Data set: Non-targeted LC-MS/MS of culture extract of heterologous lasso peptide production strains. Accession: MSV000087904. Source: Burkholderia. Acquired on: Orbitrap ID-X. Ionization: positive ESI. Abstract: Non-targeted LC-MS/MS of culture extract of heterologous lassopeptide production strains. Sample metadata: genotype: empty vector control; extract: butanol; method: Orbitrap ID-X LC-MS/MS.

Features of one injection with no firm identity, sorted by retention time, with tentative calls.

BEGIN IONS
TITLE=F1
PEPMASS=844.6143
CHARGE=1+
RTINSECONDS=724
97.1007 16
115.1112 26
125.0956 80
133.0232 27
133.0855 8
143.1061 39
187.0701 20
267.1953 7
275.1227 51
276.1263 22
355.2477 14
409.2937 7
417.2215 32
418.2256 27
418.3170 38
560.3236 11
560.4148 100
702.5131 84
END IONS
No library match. No confident formula. Small ions: 133.0855 C6H13O3+, 125.0956 C8H13O+, 97.1007 C7H13+.

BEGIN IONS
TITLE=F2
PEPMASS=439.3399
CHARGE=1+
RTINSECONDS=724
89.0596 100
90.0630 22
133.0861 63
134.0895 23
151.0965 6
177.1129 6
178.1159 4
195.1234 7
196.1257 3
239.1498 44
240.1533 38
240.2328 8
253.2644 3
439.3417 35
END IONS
Fragments: 195.1234 C8H19O5+, 151.0965 C6H15O4+. Best ion formula, uncertain: C24H48NaO5+. Confidence 0.69.

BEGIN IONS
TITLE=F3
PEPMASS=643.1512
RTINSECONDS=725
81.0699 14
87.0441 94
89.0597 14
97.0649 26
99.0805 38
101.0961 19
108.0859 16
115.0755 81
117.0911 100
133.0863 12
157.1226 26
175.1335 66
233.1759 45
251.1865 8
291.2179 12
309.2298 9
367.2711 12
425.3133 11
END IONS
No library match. No confident formula. Small ions: 117.0911 C6H13O2+, 115.0755 C6H11O2+, 87.0441 C4H7O2+.

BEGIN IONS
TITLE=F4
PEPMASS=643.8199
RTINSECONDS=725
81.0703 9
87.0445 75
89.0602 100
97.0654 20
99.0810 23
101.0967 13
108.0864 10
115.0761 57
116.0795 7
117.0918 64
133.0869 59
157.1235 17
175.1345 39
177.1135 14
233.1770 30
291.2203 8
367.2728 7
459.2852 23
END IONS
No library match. No confident formula. Small ions: 89.0602 C4H9O2+, 87.0445 C4H7O2+, 81.0703 C6H9+.

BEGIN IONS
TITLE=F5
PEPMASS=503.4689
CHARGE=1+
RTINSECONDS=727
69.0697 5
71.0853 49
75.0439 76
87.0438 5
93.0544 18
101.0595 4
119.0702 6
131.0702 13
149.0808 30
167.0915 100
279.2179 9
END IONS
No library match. Formula candidates: C30H63O5+ 0.59. Top candidate: [M+H]+ of C30H62O5. Small ions: 167.0915 C6H15O5+, 75.0439 C3H7O2+, 71.0853 C5H11+.

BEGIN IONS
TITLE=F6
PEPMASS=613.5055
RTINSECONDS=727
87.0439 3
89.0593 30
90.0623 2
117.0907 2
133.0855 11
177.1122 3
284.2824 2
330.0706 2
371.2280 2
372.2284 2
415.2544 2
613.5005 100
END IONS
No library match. No confident formula. Small ions: 133.0855 C6H13O3+, 89.0593 C4H9O2+, 87.0439 C4H7O2+.

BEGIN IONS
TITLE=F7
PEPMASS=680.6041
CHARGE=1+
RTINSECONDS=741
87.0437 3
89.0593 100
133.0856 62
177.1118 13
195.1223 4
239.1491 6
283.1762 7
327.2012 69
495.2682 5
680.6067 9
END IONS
Main product ions: 327.2012 C14H31O8+, 239.1491 C10H23O6+. Ion C38H82NO8+, likely [M+NH4]+ of C38H78O8; structure open. Confidence 0.79.
Possible structures for C38H78O8 [M+NH4]+ (probability): 17% CCCCCCCCCCCCCCCCCCCCCCCCOCCOCCOCCOCCOCCOCCOCCO (in silico); 83% other

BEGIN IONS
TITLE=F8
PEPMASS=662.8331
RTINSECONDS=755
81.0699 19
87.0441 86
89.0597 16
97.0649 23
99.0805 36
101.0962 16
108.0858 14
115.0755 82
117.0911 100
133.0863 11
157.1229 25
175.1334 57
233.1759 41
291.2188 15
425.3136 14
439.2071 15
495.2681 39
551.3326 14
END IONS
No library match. No confident formula. Small ions: 117.0911 C6H13O2+, 115.0755 C6H11O2+, 87.0441 C4H7O2+.

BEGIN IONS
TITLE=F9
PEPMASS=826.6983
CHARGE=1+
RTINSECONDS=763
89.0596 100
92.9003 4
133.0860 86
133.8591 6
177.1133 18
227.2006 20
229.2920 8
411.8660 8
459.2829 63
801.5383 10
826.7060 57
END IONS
Best ion formula, uncertain: C51H94NaO6+.

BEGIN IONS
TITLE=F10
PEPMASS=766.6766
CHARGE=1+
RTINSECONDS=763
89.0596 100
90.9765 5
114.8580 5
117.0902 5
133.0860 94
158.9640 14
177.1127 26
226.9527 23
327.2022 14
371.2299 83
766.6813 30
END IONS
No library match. No confident formula. Small ions: 133.0860 C6H13O3+, 89.0596 C4H9O2+.

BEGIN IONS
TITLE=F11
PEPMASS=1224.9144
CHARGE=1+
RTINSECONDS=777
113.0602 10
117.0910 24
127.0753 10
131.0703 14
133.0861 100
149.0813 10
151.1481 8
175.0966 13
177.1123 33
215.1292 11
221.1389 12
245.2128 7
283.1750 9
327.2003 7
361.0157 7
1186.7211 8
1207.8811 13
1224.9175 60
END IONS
Best ion formula, uncertain: C62H130NO21+. Confidence 0.67.

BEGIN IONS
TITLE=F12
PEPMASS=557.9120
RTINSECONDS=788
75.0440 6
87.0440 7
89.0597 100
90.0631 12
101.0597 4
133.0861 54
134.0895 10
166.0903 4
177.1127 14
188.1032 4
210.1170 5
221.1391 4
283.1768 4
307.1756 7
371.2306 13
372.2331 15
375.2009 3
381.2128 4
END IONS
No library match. No confident formula. Small ions: 133.0861 C6H13O3+, 89.0597 C4H9O2+, 87.0440 C4H7O2+.

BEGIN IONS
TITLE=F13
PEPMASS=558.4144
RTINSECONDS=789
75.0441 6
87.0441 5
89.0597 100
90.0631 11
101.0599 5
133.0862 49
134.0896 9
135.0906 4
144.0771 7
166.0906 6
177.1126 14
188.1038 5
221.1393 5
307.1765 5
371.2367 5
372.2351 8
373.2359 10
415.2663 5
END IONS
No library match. No confident formula. Small ions: 144.0771 C5H10N3O2+, 133.0862 C6H13O3+, 89.0597 C4H9O2+.

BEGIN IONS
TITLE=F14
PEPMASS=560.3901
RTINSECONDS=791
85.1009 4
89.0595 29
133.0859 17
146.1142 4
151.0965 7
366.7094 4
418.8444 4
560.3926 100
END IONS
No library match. No confident formula. Small ions: 151.0965 C6H15O4+, 133.0859 C6H13O3+, 89.0595 C4H9O2+.

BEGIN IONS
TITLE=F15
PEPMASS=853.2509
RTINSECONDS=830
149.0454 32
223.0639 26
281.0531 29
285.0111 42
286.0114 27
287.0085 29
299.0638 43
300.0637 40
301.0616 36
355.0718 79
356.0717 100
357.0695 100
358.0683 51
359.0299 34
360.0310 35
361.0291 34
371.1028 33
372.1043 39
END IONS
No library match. No confident formula. Small ions: 149.0454 C6H5N4O+.
